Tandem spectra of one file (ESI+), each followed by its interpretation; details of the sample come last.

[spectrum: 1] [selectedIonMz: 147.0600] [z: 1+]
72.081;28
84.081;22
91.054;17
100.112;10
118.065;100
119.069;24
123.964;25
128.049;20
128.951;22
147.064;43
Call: Small ions: 84.081 C5H10N+, 72.081 C4H10N+. Possible markers: 84.081 (lysine or pipecolate immonium). tR 1.0 min.

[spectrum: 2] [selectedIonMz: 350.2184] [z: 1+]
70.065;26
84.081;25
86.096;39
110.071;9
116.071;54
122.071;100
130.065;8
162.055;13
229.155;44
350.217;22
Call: Candidate ion formulas, none certain: C17H28N5O3+ 0.56. If right, neutral C17H27N5O3, [M+H]+. If C17H28N5O3+: peaks explained: 229.155 C11H21N2O3+, 162.055 C9H8NO2+, 130.065 C9H8N+, 122.071 C6H8N3+, 116.071 C5H10NO2+, 110.071 C5H8N3+, 86.096 C5H12N+, 84.081 C5H10N+, 70.065 C4H8N+. tR 1.0 min.

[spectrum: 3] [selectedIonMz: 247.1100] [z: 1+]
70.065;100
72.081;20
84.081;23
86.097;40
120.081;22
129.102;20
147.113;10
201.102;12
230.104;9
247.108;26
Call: Ion C13H15N2O3+, likely [M+H]+ of C13H14N2O3; structure open. Confidence 0.82. tR 1.0 min.
Peaks:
  70.065 = C4H8N+
  72.081 = C4H10N+
  84.081 = C5H10N+
  120.081 = C8H10N+
  201.102 = C12H13N2O+
  247.108 = precursor

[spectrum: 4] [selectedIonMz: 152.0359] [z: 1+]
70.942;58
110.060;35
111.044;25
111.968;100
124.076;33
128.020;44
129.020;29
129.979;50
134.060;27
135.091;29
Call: Not annotated. tR 0.9 min.

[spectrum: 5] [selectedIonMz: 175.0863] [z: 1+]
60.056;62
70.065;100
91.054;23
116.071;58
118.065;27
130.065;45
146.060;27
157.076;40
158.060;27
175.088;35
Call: [M+H]+ of C10H10N2O; best candidate, uncertain: 2-amino-1-(1H-indol-3-yl)ethanone, NCC(=O)c1c[nH]c2ccccc12. A better scan would help confirm this. Confidence 0.61. tR 0.9 min.
Candidates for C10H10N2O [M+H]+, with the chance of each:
  61% 2-amino-1-(1H-indol-3-yl)ethanone, NCC(=O)c1c[nH]c2ccccc12
  39% none of these
Peaks:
  70.065 = C4H8N+
  91.054 = C7H7+
  118.065 = C8H8N+
  130.065 = C9H8N+
  146.060 = C9H8NO+
  157.076 = C10H9N2+
  158.060 = C10H8NO+
  175.088 = precursor

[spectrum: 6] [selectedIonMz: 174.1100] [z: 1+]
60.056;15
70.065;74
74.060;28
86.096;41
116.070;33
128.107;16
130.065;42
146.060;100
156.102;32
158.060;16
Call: Small ions: 116.070 C5H10NO2+. tR 1.0 min.

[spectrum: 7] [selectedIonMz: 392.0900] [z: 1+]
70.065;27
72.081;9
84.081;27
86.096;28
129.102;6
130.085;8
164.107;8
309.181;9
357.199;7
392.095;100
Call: Small ions: 164.107 C10H14NO+, 129.102 C6H13N2O+, 86.096 C5H12N+, 84.081 C5H10N+, 72.081 C4H10N+, 70.065 C4H8N+. Possible markers: 86.096 (leucine or isoleucine immonium), 84.081 (lysine or pipecolate immonium), 70.065 (proline immonium). Candidate ion formulas, none certain: C20H15ClN5O2+ 0.27. tR 0.9 min.

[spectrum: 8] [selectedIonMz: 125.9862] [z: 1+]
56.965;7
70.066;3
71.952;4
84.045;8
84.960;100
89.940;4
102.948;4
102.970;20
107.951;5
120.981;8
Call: Likely calcium adduct ion: CaC3H4NO2+. Confidence 0.65. tR 1.0 min.

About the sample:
Species: Homo sapiens
Instrument: Q Exactive
Preparation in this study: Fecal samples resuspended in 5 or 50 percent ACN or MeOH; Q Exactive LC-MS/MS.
Material: feces
Extract: 50% acetonitrile
Study: Fecal characterization test dataset
Tags: feces
